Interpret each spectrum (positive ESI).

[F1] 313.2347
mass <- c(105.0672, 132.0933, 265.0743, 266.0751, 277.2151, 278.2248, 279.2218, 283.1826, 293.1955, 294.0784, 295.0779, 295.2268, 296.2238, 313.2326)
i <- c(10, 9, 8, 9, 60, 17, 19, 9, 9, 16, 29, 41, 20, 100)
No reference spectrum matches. No confident formula. RT 22.3 min.

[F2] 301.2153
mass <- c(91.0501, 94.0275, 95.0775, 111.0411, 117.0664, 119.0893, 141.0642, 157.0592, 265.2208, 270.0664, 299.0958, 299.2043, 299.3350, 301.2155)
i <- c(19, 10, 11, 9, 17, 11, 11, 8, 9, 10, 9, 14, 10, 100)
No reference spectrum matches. No confident formula. RT 22.8 min.

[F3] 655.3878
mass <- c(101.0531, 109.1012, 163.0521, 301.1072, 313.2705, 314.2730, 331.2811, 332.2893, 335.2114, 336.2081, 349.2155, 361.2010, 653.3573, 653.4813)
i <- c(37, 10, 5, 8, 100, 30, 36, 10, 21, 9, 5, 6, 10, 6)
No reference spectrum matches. No confident formula. Mass differences fit C12H20O10 to 331.2811. By mass alone: 109.1012 C8H13+. RT 22.7 min.

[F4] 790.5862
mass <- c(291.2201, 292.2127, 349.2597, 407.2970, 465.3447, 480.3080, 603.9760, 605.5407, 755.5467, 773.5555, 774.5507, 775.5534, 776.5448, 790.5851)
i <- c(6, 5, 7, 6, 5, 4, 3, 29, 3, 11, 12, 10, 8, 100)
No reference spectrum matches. No confident formula. Mass differences fit NH3 to 773.5555, H2O + NH3 to 755.5467. RT 22.9 min.

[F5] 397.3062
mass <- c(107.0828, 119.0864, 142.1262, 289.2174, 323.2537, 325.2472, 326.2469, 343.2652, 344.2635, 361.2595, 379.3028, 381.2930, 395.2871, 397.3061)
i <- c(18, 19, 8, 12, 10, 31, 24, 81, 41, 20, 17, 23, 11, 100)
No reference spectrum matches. No confident formula. RT 22.4 min.

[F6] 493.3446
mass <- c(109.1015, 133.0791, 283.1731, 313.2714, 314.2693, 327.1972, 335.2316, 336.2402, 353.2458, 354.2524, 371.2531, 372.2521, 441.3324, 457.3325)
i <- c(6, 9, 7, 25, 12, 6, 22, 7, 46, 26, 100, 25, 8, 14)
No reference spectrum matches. No confident formula. By mass alone: 109.1015 C8H13+. RT 22.6 min.

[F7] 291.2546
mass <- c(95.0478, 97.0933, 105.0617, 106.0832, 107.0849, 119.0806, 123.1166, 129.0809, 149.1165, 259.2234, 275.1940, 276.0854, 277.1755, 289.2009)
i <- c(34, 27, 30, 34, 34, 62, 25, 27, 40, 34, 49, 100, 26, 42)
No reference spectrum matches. No confident formula. RT 22.5 min.

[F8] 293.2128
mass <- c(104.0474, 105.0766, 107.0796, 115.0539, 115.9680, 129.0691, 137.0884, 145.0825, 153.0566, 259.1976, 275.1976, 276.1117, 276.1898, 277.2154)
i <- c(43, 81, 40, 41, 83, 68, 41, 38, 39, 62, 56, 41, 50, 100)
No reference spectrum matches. No confident formula. RT 22.3 min.

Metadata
Source: Microbacteriaceae
Instrument: micrOTOF-Q II
Material: bacterial culture extract
Medium: A1 liquid medium
Setting: marine, Antarctica
Method: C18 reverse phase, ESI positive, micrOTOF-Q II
Extract: ethyl acetate
Insecticidal activity class: C
Data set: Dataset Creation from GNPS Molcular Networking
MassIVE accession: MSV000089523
